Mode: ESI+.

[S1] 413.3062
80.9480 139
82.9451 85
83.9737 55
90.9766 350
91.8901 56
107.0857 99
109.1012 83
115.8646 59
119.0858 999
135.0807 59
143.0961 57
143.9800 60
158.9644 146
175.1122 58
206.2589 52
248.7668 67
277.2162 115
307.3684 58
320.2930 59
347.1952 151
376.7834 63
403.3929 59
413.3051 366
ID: Small ions: 135.0807 C9H11O+, 119.0858 C9H11+, 109.1012 C8H13+, 107.0857 C8H11+. RT 375 s.

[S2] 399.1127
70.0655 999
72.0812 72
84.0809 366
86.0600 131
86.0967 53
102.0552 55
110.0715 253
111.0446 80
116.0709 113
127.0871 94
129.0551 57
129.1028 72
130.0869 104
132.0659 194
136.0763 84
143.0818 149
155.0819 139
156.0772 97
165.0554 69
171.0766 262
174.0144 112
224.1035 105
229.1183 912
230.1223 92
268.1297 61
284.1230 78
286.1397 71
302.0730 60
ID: Small ions: 171.0766 C7H11N2O3+, 155.0819 C7H11N2O2+, 143.0818 C6H11N2O2+, 136.0763 C8H10NO+, 132.0659 C5H10NO3+, 130.0869 C6H12NO2+, 129.1028 C6H13N2O+, 129.0551 C6H9O3+, 127.0871 C6H11N2O+, 116.0709 C5H10NO2+, 111.0446 C6H7O2+, 110.0715 C5H8N3+, 102.0552 C4H8NO2+, 86.0967 C5H12N+, 86.0600 C4H8NO+, 84.0809 C5H10N+, 72.0812 C4H10N+, 70.0655 C4H8N+. Possible markers: 110.0715 (histidine immonium), 84.0809 (lysine or pipecolate immonium), 70.0655 (proline immonium). Formula candidates: C19H19N4O4S+, score 0.47. RT 19 s.

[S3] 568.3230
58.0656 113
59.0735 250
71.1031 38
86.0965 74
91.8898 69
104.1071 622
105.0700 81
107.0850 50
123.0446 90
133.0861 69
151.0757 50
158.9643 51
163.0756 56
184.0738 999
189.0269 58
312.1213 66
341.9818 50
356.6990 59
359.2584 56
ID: Tentatively the lipid PC 18:1;O2 (C26H50NO10P, [M+H]+). This scan alone may not settle the call. Estimated probability 0.62. RT 287 s.
Peak formulas, by exact mass: 58.0656 C3H8N+; 86.0965 C5H12N+; 104.1071 C5H14NO+; 105.0700 C8H9+; 107.0850 C8H11+; 123.0446 C7H7O2+; 133.0861 C6H13O3+; 151.0757 C9H11O2+; 163.0756 C10H11O2+; 184.0738 C5H15NO4P+; 312.1213 C11H23NO7P+; 359.2584 C23H35O3+

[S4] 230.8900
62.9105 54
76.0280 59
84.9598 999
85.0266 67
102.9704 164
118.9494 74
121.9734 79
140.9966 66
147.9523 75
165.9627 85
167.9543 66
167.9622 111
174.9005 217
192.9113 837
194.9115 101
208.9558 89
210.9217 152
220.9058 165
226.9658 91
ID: Likely inorganic or metal-containing ion. Estimated probability 0.80. RT 509 s.

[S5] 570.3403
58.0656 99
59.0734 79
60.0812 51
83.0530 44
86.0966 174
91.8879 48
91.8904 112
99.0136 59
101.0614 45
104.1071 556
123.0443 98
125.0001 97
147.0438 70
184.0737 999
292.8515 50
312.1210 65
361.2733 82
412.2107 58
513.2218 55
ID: Formula candidates: C26H53NO10P+, score 0.57; C31H49NNaO7+, score 0.27. Assuming C26H53NO10P+: assigned ions: 412.2107 C17H35NO8P+, 361.2733 C23H37O3+, 312.1210 C11H23NO7P+, 184.0737 C5H15NO4P+, 147.0438 C9H7O2+, 125.0001 C2H6O4P+, 123.0443 C7H7O2+, 104.1071 C5H14NO+, 86.0966 C5H12N+, 60.0812 C3H10N+, 58.0656 C3H8N+. RT 299 s.

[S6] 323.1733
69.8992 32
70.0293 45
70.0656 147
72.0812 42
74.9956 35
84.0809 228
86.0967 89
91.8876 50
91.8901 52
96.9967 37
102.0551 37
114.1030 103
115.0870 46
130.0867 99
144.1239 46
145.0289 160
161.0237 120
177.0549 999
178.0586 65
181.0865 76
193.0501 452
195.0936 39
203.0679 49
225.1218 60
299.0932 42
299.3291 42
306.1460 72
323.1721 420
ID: C15H23N4O4+; most likely C15H22N4O4 as [M+H]+. No structure assigned. Estimated probability 0.85. RT 129 s.
Peak formulas, by exact mass: 70.0293 C3H4NO+; 70.0656 C4H8N+; 72.0812 C4H10N+; 84.0809 C5H10N+; 86.0967 C5H12N+; 114.1030 C5H12N3+; 115.0870 C5H11N2O+; 130.0867 C6H12NO2+; 145.0289 C9H5O2+; 161.0237 C9H5O3+; 177.0549 C10H9O3+; 181.0865 C10H13O3+; 193.0501 C10H9O4+; 306.1460 C15H20N3O4+ loss of NH3; 323.1721 C15H23N4O4+ (precursor)

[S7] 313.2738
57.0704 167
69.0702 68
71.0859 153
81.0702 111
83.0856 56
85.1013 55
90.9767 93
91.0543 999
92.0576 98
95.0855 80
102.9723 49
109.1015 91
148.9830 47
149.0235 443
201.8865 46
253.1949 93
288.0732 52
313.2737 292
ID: Tentatively the lipid MG 16:0 (C19H38O4, [M+H-H2O]+). Estimated probability 0.56. RT 342 s.
Peak formulas, by exact mass: 57.0704 C4H9+; 69.0702 C5H9+; 71.0859 C5H11+; 81.0702 C6H9+; 83.0856 C6H11+; 85.1013 C6H13+; 91.0543 C7H7+; 95.0855 C7H11+; 109.1015 C8H13+; 313.2737 C19H37O3+ (precursor)

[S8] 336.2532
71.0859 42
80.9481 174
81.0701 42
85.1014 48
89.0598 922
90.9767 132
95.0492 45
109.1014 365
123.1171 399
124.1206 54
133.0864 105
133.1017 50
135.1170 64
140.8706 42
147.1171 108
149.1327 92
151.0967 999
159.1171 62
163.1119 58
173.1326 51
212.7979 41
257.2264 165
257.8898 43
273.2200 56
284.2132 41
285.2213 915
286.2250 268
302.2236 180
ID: C20H34NO3+; most likely C20H30O3 as [M+NH4]+. No structure assigned. RT 357 s.

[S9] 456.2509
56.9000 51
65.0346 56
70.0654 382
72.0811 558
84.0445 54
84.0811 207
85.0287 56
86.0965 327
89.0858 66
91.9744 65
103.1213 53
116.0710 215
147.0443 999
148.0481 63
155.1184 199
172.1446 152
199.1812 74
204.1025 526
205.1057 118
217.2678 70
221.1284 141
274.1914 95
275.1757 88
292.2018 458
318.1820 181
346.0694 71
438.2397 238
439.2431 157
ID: C25H34N3O5+; most likely C25H33N3O5 as [M+H]+. No structure assigned. Estimated probability 0.90. RT 144 s.
Peak formulas, by exact mass: 70.0654 C4H8N+; 72.0811 C4H10N+; 84.0445 C4H6NO+; 84.0811 C5H10N+; 85.0287 C4H5O2+; 86.0965 C5H12N+; 116.0710 C5H10NO2+; 147.0443 C9H7O2+; 155.1184 C8H15N2O+; 172.1446 C8H18N3O+; 199.1812 C11H23N2O+; 204.1025 C12H14NO2+; 221.1284 C12H17N2O2+; 274.1914 C16H24N3O+; 275.1757 C16H23N2O2+; 292.2018 C16H26N3O2+; 318.1820 C17H24N3O3+; 438.2397 C25H32N3O4+ loss of H2O

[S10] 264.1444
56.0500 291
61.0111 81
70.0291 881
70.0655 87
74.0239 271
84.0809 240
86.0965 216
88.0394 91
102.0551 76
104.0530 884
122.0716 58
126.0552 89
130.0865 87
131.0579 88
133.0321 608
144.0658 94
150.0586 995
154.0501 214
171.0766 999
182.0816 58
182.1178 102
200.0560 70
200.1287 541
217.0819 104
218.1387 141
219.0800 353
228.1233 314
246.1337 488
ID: Composition C11H22NO6+; not identified further. This scan alone may not settle the call. Much of the strong signal is not assigned to this ion. RT 23 s.

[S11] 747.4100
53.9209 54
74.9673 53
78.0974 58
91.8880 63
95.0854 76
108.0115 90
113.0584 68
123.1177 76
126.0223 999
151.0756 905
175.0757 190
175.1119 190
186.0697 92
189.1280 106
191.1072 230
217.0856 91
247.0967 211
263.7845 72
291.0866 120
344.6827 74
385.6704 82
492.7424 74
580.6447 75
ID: Small ions: 123.1177 C9H15+, 95.0854 C7H11+. RT 296 s.

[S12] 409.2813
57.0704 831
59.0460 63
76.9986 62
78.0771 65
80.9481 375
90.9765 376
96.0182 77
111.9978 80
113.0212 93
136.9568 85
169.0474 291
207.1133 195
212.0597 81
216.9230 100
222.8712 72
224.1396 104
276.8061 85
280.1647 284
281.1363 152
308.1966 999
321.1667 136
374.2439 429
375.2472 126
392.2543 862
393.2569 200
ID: Ion formula probably C21H37N4O4+. Estimated probability 0.90. RT 308 s.
Peak formulas, by exact mass: 57.0704 C4H9+; 207.1133 C11H15N2O2+; 224.1396 C11H18N3O2+; 280.1647 C14H22N3O3+; 281.1363 C13H19N3O4+•; 308.1966 C16H26N3O3+; 374.2439 C21H32N3O3+ loss of H2O + NH3; 392.2543 C21H34N3O4+ loss of NH3

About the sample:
Organism or sample type: Mus musculus
MS platform: Q Exactive
Preparation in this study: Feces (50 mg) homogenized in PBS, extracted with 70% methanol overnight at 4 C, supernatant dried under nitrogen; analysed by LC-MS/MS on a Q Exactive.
Treatment: mono-colonized with Bifidobacterium breve
Material: feces
Title: Mono-Colonized GF Reporter Mice
Repository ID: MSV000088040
